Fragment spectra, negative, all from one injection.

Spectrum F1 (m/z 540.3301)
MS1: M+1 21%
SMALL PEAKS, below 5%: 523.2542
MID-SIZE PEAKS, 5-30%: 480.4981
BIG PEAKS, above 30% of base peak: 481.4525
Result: Ion formula probably C25H51NO9P-. Much of the strong signal is not assigned to this ion. Retention 92.9 min. Collision energy 35.

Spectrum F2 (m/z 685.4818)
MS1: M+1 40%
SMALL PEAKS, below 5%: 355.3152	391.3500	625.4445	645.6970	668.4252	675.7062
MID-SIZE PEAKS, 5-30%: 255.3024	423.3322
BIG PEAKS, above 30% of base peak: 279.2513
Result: Ion formula probably C38H70O8P-. A better scan would help confirm this. Much of the strong signal is not assigned to this ion. Retention 93.0 min. Collision energy 35.

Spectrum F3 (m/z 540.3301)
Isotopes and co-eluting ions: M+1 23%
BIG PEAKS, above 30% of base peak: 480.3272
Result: Ion formula probably C25H51NO9P-. A better scan would help confirm this. Retention 93.1 min. Collision energy 35.

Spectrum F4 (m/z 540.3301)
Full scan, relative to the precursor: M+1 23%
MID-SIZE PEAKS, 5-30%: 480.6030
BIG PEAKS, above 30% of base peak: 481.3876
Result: Ion formula probably C25H51NO9P-. A better scan would help confirm this. Much of the strong signal is not assigned to this ion. Retention 93.1 min. Collision energy 35.

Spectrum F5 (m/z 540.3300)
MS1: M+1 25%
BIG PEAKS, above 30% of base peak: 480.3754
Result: Ion formula probably C25H51NO9P-. A better scan would help confirm this. Much of the strong signal is not assigned to this ion. Retention 93.1 min. Collision energy 35.

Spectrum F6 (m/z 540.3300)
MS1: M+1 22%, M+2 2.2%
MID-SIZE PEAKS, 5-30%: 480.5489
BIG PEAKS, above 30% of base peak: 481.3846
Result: Ion formula probably C25H51NO9P-. A better scan would help confirm this. Much of the strong signal is not assigned to this ion. Retention 93.2 min. Collision energy 35.

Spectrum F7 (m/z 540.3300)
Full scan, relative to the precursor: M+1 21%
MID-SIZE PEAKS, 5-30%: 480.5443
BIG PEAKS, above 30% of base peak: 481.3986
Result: Ion formula probably C25H51NO9P-. A better scan would help confirm this. Much of the strong signal is not assigned to this ion. Retention 93.2 min. Collision energy 35.

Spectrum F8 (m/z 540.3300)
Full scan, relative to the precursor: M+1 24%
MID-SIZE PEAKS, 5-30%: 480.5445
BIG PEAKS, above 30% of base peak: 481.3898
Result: Ion formula probably C25H51NO9P-. A better scan would help confirm this. Much of the strong signal is not assigned to this ion. Retention 93.2 min. Collision energy 35.

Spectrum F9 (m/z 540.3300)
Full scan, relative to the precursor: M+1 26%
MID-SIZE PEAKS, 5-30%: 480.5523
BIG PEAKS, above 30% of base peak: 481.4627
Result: Ion formula probably C25H51NO9P-. A better scan would help confirm this. Much of the strong signal is not assigned to this ion. Retention 93.3 min. Collision energy 35.

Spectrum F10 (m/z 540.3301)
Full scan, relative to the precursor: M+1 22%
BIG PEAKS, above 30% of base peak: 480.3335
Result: Ion formula probably C25H51NO9P-. A better scan would help confirm this. Retention 93.4 min. Collision energy 35.

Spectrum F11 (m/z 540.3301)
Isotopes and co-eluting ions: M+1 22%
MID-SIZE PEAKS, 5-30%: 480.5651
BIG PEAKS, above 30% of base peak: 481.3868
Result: Ion formula probably C25H51NO9P-. A better scan would help confirm this. Much of the strong signal is not assigned to this ion. Retention 93.4 min. Collision energy 35.

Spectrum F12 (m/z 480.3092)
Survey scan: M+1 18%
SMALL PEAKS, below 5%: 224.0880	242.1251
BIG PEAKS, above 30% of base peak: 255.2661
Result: Ion formula probably C23H47NO7P-. Much of the strong signal is not assigned to this ion. Retention 93.4 min. Collision energy 35.

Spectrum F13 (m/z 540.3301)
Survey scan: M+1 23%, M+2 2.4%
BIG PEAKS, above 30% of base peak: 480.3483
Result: Ion formula probably C25H51NO9P-. A better scan would help confirm this. Retention 93.4 min. Collision energy 35.

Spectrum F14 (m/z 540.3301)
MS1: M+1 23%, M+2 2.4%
BIG PEAKS, above 30% of base peak: 481.2580 [C22H42O9P- (C3H9N lost)]
Result: Ion formula probably C25H51NO9P-. A better scan would help confirm this. Retention 93.4 min. Collision energy 35.

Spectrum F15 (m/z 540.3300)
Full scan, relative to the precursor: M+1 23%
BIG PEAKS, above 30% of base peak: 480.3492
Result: Ion formula probably C25H51NO9P-. A better scan would help confirm this. Retention 93.4 min. Collision energy 35.

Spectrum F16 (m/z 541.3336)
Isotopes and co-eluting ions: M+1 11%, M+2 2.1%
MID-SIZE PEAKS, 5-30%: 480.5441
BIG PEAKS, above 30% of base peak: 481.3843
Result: Ion formula probably C25H51NO9P-. What was isolated is the M+1 isotope of that ion. Retention 93.4 min. Collision energy 35.

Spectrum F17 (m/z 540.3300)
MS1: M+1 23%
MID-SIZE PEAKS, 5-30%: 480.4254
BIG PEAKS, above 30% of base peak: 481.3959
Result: Ion formula probably C25H51NO9P-. A better scan would help confirm this. Much of the strong signal is not assigned to this ion. Retention 93.5 min. Collision energy 35.

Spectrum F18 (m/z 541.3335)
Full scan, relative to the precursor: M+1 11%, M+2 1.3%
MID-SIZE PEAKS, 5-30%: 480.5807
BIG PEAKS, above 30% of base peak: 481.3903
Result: Ion formula probably C25H51NO9P-. What was isolated is the M+1 isotope of that ion. Retention 93.5 min. Collision energy 35.

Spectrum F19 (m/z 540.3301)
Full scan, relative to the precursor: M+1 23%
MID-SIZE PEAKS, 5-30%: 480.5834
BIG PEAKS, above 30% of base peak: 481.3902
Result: Ion formula probably C25H51NO9P-. A better scan would help confirm this. Much of the strong signal is not assigned to this ion. Retention 93.6 min. Collision energy 35.

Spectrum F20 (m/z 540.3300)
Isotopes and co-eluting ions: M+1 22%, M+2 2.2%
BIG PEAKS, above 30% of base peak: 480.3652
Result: Ion formula probably C25H51NO9P-. A better scan would help confirm this. Much of the strong signal is not assigned to this ion. Retention 93.7 min. Collision energy 35.

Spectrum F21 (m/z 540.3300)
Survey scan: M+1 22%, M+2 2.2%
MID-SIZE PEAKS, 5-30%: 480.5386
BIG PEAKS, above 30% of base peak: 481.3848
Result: Ion formula probably C25H51NO9P-. A better scan would help confirm this. Much of the strong signal is not assigned to this ion. Retention 93.7 min. Collision energy 35.

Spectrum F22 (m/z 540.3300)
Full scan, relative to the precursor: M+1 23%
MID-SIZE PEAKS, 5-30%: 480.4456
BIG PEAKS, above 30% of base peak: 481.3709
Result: Ion formula probably C25H51NO9P-. A better scan would help confirm this. Much of the strong signal is not assigned to this ion. Retention 93.7 min. Collision energy 35.

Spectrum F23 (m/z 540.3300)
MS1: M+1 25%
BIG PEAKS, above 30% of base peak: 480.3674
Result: Ion formula probably C25H51NO9P-. A better scan would help confirm this. Much of the strong signal is not assigned to this ion. Retention 93.7 min. Collision energy 35.

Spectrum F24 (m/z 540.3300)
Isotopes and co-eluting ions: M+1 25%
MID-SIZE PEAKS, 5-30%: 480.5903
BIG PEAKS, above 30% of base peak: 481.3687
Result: Ion formula probably C25H51NO9P-. Much of the strong signal is not assigned to this ion. Retention 93.7 min. Collision energy 35.

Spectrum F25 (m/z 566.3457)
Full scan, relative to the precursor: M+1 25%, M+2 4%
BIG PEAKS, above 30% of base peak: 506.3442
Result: Composition C27H53NO9P-; not identified further. A better scan would help confirm this. Retention 93.7 min. Collision energy 35.

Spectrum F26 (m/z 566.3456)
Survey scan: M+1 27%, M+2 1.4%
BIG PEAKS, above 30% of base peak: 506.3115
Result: Ion formula probably C27H53NO9P-. A better scan would help confirm this. Much of the strong signal is not assigned to this ion. Retention 93.8 min. Collision energy 35.

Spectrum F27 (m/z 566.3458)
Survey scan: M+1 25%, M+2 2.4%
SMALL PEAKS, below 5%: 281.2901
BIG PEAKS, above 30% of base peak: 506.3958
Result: Ion formula probably C27H53NO9P-. A better scan would help confirm this. Much of the strong signal is not assigned to this ion. Retention 93.8 min. Collision energy 35.

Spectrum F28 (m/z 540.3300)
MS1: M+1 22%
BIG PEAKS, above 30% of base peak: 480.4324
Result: Ion formula probably C25H51NO9P-. Another ion of the same compound would help confirm this. Much of the strong signal is not assigned to this ion. Retention 93.9 min. Collision energy 35.

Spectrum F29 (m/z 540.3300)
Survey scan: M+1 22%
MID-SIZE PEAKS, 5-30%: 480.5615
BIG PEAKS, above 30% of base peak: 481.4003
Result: Ion formula probably C25H51NO9P-. A better scan would help confirm this. Much of the strong signal is not assigned to this ion. Retention 93.9 min. Collision energy 35.

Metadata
Listed for the study as a whole: Petroselinum crispum, blank sample
Acquired on: LTQ-FT (Thermo Fisher Scientific)
Run details: tissue: root; treatment: cultivation shelf grown; organism: Petroselinum crispum; cultivar: Paramount
Study: LC-MS analysis of parsley
